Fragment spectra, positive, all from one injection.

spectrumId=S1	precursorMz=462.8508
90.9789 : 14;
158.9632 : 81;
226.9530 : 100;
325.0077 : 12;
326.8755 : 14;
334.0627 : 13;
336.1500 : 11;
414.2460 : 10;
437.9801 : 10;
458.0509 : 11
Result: Likely inorganic or metal-containing ion. This scan alone may not settle the call. (p = 0.71). Retention 14.5 min.

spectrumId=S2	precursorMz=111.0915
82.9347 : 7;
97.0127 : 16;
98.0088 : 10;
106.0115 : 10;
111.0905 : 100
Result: Ion formula probably C6H11N2+. Retention 14.6 min.

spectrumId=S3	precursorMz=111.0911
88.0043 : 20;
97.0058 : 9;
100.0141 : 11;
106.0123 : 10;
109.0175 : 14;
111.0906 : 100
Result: Ion formula probably C6H11N2+. This scan alone may not settle the call. Retention 14.6 min.

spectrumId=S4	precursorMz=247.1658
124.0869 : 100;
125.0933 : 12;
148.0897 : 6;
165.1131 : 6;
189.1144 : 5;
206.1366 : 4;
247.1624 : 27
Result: Ion formula probably C12H19N6+. (p = 0.74). Retention 14.7 min.
Peak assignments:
  189.1144 C10H13N4+ loss of C2H6N2
  165.1131 C8H13N4+ loss of C4H6N2
  124.0869 C6H10N3+ loss of C6H9N3

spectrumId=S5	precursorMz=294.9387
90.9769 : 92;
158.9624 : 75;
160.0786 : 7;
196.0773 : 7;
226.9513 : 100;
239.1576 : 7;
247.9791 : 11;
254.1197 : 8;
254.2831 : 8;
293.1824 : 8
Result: Likely inorganic or metal-containing ion. (p = 0.80). Retention 14.5 min.

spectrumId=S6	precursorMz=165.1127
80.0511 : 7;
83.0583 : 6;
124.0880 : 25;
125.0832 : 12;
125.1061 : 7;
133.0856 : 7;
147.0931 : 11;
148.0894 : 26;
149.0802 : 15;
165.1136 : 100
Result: The ion is C8H13N4+. This scan alone may not settle the call. Retention 14.7 min.

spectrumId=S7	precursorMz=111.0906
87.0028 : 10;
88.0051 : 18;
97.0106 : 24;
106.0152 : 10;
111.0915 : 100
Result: Ion formula probably C6H11N2+. This scan alone may not settle the call. Retention 14.5 min.

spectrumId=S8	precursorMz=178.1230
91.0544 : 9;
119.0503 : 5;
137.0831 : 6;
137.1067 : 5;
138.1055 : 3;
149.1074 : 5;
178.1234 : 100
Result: Likely formula C11H15NO ([M+H]+, ion C11H16NO+). Retention 14.6 min.

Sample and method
Source: Mus musculus
Acquired on: maXis
Study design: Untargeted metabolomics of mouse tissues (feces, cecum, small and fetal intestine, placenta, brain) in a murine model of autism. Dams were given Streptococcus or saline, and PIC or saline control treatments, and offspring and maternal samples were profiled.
Dataset: CalTech murine model autism study
Tags: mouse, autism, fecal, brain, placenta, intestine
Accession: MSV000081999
